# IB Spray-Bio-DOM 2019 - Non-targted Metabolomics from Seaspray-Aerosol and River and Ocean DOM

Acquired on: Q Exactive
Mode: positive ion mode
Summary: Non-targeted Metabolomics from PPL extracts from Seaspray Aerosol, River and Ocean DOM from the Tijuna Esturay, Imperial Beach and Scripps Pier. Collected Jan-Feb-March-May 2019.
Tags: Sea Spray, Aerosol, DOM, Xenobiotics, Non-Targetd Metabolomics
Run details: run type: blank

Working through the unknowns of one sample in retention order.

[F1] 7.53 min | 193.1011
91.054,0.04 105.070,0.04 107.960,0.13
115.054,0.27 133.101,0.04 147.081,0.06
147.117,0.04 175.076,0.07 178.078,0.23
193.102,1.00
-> Best ion formula, uncertain: C15H13+. This spectrum alone may not be enough to confirm it.

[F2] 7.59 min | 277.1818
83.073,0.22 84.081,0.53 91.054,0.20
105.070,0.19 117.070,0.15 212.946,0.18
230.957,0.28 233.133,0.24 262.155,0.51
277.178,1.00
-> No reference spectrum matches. No formula scored well. By mass alone: 105.070 C8H9+, 91.054 C7H7+.

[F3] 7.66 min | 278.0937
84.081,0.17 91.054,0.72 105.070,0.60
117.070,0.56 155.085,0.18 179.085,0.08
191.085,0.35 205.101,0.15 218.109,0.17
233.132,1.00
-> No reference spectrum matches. No formula scored well. By mass alone: 155.085 C12H11+, 117.070 C9H9+, 105.070 C8H9+, 91.054 C7H7+, 84.081 C5H10N+.
